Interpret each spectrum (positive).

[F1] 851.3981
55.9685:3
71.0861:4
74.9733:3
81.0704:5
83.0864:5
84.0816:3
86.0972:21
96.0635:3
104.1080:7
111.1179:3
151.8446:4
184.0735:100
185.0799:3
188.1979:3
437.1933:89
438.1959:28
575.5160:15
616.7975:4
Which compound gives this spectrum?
Small ions: 104.1080 C5H14NO+, 86.0972 C5H12N+, 81.0704 C6H9+. No confident formula. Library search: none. Elutes at 4.8 min.

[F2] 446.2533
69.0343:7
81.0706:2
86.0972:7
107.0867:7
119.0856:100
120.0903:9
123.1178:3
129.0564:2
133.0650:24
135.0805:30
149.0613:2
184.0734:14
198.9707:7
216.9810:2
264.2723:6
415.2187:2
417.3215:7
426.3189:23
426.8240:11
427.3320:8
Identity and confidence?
Ion C25H36NO6+, likely [M+NH4]+ of C25H32O6; structure open. A better scan would help confirm this. Elutes at 4.8 min.
Peaks: m/z 184.0734 C9H12O4+•; m/z 135.0805 C9H11O+; m/z 133.0650 C9H9O+; m/z 119.0856 C9H11+; m/z 69.0343 C4H5O+
Structure candidates for C25H32O6 [M+NH4]+, most likely first: Cc1ccc(C2OC(C(O)CO)C3OC(c4ccc(C)c(C)c4)OC(C)C3O2)cc1C, p=12%; Cc1ccc(C2OC3COC(c4ccc(C(C)C)cc4)OC3C(C(O)CO)O2)cc1C, p=8%; Cc1ccc(C2OCC3OC(c4ccc(C(C)C)cc4)OC(C(O)CO)C3O2)cc1C, p=5%; something else, p=75%

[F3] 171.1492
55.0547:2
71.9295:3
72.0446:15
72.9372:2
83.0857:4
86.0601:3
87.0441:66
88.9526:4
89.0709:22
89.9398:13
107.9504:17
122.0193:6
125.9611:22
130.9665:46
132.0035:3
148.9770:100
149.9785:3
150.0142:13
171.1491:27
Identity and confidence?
Ion formula probably C9H19N2O+. Some main peaks are unassigned, so the spectrum may be mixed. Elutes at 4.8 min.

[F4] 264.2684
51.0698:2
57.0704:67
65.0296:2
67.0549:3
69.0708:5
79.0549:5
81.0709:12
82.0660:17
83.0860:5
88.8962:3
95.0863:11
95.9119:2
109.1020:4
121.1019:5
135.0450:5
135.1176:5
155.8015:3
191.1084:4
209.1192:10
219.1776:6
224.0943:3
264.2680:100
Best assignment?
Ion formula C18H34N+; adduct and structure open. A better scan would help confirm this. Elutes at 4.8 min.
Peaks: m/z 264.2680 C18H34N+ (precursor); m/z 135.1176 C10H15+; m/z 121.1019 C9H13+; m/z 109.1020 C8H13+; m/z 95.0863 C7H11+; m/z 83.0860 C6H11+; m/z 82.0660 C5H8N+; m/z 81.0709 C6H9+; m/z 79.0549 C6H7+; m/z 69.0708 C5H9+; m/z 67.0549 C5H7+; m/z 57.0704 C4H9+

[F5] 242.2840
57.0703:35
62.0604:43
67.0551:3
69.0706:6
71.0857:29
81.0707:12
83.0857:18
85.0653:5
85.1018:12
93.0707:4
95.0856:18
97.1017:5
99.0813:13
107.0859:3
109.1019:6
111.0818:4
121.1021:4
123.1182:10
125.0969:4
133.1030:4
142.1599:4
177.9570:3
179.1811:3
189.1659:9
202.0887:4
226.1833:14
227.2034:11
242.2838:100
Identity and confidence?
Ion formula C16H36N+; adduct and structure open. Elutes at 4.9 min.

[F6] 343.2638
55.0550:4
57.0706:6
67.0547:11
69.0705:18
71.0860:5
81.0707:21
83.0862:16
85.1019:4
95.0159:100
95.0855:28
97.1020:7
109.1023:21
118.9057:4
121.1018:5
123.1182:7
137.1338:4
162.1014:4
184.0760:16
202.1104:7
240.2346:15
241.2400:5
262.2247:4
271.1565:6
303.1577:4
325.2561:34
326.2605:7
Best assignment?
Ion formula probably C20H39O2S+. Elutes at 4.9 min.
Peaks: m/z 325.2561 C20H37OS+ (loss of H2O); m/z 121.1018 C9H13+; m/z 97.1020 C7H13+; m/z 95.0855 C7H11+; m/z 95.0159 C2H7O2S+; m/z 83.0862 C6H11+; m/z 81.0707 C6H9+; m/z 71.0860 C5H11+; m/z 69.0705 C5H9+; m/z 67.0547 C5H7+; m/z 57.0706 C4H9+; m/z 55.0550 C4H7+
Structure candidates for C20H38O2S [M+H]+, most likely first: CCCCCC=CCC=CCCCCCCCCS(=O)CCO (in silico), p=16%; something else, p=84%

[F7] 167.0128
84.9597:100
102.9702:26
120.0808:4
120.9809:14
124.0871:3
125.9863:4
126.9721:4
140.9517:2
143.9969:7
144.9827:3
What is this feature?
Reads as inorganic or metal-containing ion. Elutes at 4.9 min.

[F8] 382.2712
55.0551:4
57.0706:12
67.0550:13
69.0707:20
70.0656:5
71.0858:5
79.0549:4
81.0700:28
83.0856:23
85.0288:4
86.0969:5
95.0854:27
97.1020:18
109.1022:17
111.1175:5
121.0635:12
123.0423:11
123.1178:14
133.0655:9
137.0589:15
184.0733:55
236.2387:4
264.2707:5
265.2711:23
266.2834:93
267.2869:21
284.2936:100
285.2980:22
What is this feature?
Tentatively the lipid SPBP 18:0;O2 (C18H40NO5P, [M+H]+). Elutes at 4.9 min.
Peaks: m/z 284.2936 C18H38NO+ (loss of H3PO4); m/z 236.2387 C16H30N+; m/z 184.0733 C5H15NO4P+; m/z 137.0589 C8H9O2+; m/z 133.0655 C9H9O+; m/z 123.1178 C9H15+; m/z 111.1175 C8H15+; m/z 109.1022 C8H13+; m/z 97.1020 C7H13+; m/z 95.0854 C7H11+; m/z 86.0969 C5H12N+; m/z 83.0856 C6H11+; m/z 81.0700 C6H9+; m/z 71.0858 C5H11+; m/z 70.0656 C4H8N+; m/z 69.0707 C5H9+; m/z 67.0550 C5H7+; m/z 57.0706 C4H9+; m/z 55.0551 C4H7+

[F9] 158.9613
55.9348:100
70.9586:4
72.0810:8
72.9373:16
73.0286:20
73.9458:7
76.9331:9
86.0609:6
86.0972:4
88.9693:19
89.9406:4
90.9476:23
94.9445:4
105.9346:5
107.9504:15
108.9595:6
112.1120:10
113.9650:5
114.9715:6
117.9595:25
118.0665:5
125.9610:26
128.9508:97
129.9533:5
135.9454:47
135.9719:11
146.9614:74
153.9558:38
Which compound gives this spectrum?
Reads as inorganic or metal-containing ion. Elutes at 4.9 min.

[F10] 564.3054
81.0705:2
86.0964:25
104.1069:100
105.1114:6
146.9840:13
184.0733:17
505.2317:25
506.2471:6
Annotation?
Tentatively the lipid LPC 20:5 (C28H48NO7P, [M+Na]+). Elutes at 4.9 min.
Peaks: m/z 505.2317 C25H39NaO7P+ (loss of C3H9N); m/z 146.9840 C4H4O4P+; m/z 104.1069 C5H14NO+; m/z 86.0964 C5H12N+

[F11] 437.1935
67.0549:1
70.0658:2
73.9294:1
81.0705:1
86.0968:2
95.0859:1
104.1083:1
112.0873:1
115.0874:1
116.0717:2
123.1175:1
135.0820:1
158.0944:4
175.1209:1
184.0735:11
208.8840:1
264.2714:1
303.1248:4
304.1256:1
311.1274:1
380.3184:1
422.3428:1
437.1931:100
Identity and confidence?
Small ions: 123.1175 C9H15+, 115.0874 C5H11N2O+, 95.0859 C7H11+, 86.0968 C5H12N+, 81.0705 C6H9+, 70.0658 C4H8N+, 67.0549 C5H7+. Possible markers: 70.0658 (proline immonium). No confident formula. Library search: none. Elutes at 5.0 min.

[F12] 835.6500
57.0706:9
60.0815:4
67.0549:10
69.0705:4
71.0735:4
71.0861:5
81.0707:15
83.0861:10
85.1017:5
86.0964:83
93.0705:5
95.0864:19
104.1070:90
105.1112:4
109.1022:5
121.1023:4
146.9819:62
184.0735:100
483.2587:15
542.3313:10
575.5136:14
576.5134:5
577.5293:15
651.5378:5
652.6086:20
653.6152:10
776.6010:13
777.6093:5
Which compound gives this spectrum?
Small ions: 104.1070 C5H14NO+, 95.0864 C7H11+, 86.0964 C5H12N+, 85.1017 C6H13+, 83.0861 C6H11+, 81.0707 C6H9+, 71.0861 C5H11+, 67.0549 C5H7+, 57.0706 C4H9+. Possible markers: 104.1070 (choline). No confident formula. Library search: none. Elutes at 5.0 min.

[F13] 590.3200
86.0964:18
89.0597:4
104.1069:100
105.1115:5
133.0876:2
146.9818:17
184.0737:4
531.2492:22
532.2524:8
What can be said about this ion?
Tentatively the lipid LPC 22:6 (C30H50NO7P, [M+Na]+). Elutes at 5.0 min.
Peaks: m/z 531.2492 C27H41NaO7P+ (loss of C3H9N); m/z 146.9818 C2H5NaO4P+; m/z 104.1069 C5H14NO+; m/z 86.0964 C5H12N+

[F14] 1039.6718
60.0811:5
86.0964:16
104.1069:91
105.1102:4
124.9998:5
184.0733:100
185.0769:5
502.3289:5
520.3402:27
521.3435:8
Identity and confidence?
Ion formula probably C52H101N2O14P2+. Elutes at 5.0 min.
Peaks: m/z 184.0733 C5H15NO4P+; m/z 124.9998 C2H6O4P+; m/z 104.1069 C5H14NO+; m/z 86.0964 C5H12N+; m/z 60.0811 C3H10N+

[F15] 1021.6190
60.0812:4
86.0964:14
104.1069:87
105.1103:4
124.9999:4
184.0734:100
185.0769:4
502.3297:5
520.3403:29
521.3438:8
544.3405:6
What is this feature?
Small ions: 104.1069 C5H14NO+, 86.0964 C5H12N+. Possible markers: 104.1069 (choline). No confident formula. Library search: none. Elutes at 5.0 min.

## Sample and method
Sample origin: Homo sapiens
Instrument: Q Exactive
Preparation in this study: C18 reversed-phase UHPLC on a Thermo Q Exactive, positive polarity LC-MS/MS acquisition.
Run details: material: blood plasma; method: C18 RP-UHPLC, positive mode, Q Exactive
Data set: ONR HumanStudy
